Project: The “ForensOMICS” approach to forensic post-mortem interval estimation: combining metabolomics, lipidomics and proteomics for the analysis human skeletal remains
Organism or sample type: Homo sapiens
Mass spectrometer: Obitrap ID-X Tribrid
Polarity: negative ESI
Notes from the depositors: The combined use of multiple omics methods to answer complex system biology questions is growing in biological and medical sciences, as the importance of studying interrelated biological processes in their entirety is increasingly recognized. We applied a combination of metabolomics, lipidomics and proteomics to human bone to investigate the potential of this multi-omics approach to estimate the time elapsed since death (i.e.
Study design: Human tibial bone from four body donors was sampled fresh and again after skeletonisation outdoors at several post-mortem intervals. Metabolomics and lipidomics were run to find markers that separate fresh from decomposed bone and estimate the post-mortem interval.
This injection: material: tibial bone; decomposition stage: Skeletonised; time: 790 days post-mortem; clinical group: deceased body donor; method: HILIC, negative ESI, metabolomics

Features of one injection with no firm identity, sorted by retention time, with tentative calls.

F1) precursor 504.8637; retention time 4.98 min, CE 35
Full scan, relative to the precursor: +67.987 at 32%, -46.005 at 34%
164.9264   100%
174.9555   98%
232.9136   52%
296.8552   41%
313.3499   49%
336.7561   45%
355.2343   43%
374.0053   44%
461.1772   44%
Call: Reads as inorganic or metal-containing ion.

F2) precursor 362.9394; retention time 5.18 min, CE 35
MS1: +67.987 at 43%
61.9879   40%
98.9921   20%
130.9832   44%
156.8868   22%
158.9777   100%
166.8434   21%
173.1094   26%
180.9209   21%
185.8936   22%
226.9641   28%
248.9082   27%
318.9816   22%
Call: Reads as inorganic or metal-containing ion.

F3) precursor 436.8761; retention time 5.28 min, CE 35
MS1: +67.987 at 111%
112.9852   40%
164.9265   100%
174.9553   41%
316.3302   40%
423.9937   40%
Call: Reads as inorganic or metal-containing ion.

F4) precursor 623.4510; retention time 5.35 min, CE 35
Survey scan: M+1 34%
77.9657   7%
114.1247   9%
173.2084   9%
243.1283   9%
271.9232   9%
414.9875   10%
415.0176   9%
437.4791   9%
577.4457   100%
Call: Tentative composition C36H63O8-.
Annotated peaks: 577.4457 C35H61O6- loss of CH2O2

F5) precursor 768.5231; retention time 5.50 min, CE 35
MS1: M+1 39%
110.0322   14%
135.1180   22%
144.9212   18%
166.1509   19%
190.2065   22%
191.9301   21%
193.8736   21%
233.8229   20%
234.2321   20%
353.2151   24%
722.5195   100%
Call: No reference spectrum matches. Formula: undetermined. Precursor loses CH2O2 to 722.5195.

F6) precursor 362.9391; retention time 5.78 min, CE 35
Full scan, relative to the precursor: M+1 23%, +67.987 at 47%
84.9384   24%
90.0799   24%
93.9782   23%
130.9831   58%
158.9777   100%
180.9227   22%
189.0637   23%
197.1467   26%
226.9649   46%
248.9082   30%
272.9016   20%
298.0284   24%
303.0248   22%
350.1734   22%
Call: Reads as inorganic or metal-containing ion.

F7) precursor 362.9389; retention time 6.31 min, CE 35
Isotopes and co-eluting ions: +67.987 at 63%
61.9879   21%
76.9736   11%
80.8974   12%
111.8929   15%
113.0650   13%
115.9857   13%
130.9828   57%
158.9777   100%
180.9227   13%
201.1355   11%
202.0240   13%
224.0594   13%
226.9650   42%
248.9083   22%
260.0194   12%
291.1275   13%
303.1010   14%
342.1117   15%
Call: Reads as inorganic or metal-containing ion. A better scan would help confirm this.

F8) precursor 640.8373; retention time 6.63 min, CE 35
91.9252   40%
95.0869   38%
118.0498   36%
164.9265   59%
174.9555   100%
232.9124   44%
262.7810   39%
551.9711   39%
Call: Reads as inorganic or metal-containing ion. The spectrum may be mixed.

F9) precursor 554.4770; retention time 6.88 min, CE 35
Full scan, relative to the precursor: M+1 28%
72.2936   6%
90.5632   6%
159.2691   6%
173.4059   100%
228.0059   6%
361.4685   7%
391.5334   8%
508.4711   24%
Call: Ion formula C33H64NO5-; adduct and structure open. A better scan would help confirm this. Much of the strong signal is not assigned to this ion.

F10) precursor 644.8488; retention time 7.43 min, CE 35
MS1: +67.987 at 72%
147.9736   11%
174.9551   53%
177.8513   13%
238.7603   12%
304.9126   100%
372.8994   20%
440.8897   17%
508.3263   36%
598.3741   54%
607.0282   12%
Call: Reads as inorganic or metal-containing ion.

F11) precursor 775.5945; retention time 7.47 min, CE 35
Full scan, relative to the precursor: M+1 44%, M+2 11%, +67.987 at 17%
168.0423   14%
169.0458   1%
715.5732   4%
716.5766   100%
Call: Tentative composition C42H84N2O8P-.
Annotated peaks: 715.5732 C40H80N2O6P- loss of C2H4O2; 168.0423 C4H11NO4P-

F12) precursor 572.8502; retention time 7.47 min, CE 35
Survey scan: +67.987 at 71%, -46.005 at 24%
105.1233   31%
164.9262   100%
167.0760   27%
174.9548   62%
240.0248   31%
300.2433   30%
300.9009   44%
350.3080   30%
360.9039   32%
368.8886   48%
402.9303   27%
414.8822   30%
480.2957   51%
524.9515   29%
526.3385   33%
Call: Reads as inorganic or metal-containing ion. A better scan would help confirm this.

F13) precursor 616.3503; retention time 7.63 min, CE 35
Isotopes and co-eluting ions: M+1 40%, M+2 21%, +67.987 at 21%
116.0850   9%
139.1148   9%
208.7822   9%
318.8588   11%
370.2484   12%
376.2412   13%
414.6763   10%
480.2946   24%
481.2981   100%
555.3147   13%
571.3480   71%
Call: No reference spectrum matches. Candidate ion formulas, none certain: C34H50NO9- (score 0.13, explains 75%).

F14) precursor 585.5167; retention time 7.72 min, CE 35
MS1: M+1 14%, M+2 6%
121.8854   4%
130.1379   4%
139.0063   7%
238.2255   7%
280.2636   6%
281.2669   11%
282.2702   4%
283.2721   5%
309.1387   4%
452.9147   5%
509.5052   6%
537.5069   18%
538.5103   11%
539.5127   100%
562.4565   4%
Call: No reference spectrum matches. Candidate ion formulas, none certain: C34H69N2O5- (score 0.19, explains 59%). Precursor loses CH2O2 to 539.5127.

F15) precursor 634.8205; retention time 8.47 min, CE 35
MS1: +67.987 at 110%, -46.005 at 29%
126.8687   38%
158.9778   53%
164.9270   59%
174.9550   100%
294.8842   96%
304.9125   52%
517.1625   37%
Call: Reads as inorganic or metal-containing ion.

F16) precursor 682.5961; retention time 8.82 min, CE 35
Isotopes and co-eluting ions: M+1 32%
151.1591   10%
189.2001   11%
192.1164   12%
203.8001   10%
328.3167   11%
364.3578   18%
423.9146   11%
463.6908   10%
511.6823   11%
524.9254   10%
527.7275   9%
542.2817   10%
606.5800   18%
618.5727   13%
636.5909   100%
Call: Tentative composition C41H80NO6-.
Annotated peaks: 636.5909 C40H78NO4- loss of CH2O2; 606.5800 C39H76NO3- loss of C2H4O3; 364.3578 C24H46NO-

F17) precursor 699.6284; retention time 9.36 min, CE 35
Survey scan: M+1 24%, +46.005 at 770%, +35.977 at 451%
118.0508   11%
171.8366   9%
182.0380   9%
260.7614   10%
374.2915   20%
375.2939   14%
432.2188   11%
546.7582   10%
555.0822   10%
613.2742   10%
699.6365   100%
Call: Tentative composition C42H84NO6-. What was isolated is the M+1 isotope of that ion.

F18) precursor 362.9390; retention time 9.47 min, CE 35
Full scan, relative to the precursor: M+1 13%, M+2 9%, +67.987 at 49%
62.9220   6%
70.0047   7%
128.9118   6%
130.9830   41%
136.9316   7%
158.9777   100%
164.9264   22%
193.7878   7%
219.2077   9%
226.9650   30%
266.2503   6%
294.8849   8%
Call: Reads as inorganic or metal-containing ion.

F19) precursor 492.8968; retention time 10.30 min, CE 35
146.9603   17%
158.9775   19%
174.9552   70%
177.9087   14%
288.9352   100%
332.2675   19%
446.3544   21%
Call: Reads as inorganic or metal-containing ion. The spectrum may be mixed.

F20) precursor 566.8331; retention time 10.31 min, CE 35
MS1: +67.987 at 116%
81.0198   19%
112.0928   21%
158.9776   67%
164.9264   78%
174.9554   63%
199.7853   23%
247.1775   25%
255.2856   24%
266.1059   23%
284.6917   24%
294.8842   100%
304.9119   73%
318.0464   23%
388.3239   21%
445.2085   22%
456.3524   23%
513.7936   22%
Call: Reads as inorganic or metal-containing ion.

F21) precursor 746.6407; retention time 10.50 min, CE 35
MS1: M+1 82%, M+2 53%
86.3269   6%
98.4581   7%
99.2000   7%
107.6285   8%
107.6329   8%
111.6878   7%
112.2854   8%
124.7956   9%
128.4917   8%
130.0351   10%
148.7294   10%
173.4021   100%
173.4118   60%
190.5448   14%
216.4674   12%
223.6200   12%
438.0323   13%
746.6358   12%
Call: Ion formula C44H89ClNO5-; adduct and structure open. A better scan would help confirm this. Much of the strong signal is not assigned to this ion.
